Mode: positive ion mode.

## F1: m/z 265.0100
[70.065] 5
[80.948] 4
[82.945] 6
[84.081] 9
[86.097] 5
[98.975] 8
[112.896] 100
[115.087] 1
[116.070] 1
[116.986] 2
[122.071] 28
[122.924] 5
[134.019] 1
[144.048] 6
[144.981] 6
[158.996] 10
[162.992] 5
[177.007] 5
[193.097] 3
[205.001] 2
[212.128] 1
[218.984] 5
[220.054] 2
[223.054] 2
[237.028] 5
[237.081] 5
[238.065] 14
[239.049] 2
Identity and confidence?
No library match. No formula scored well. Elutes at 15 s.

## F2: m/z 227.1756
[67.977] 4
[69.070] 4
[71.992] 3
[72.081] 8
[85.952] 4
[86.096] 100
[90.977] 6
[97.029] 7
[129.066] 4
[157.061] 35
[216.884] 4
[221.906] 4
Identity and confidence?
Best ion formula, uncertain: C12H23N2O2+. Elutes at 140 s.
Assigned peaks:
m/z 97.029 C5H5O2+
m/z 86.096 C5H12N+
m/z 72.081 C4H10N+

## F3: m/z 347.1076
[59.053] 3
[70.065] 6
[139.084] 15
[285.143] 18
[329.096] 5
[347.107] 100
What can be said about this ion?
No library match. No formula scored well. Precursor loses H2O to 329.096. Fragments with one fitting formula: 70.065 C4H8N+. Commonly read as 70.065 (proline immonium), though other structures fit. Elutes at 178 s.

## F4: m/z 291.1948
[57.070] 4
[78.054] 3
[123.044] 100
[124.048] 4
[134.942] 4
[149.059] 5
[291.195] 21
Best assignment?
Best ion formula, uncertain: C18H27O3+. Elutes at 324 s.
Assigned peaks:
m/z 291.195 C18H27O3+ precursor
m/z 149.059 C9H9O2+
m/z 123.044 C7H7O2+
Ranked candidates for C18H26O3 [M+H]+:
0.09 (7-oxo-3-propan-2-ylcyclohepta-1,3,5-trien-1-yl) octanoate, CCCCCCCC(=O)Oc1cc(C(C)C)cccc1=O
0.05 (2-hydroxy-4-nonylphenyl) prop-2-enoate, C=CC(=O)Oc1ccc(CCCCCCCCC)cc1O
0.86 something else

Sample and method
Organism: Rattus
Instrument: Q Exactive
Preparation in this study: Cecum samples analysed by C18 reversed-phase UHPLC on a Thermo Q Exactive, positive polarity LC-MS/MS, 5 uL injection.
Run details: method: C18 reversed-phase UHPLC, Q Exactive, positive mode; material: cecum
Title: SEED - Rat Cecum
MassIVE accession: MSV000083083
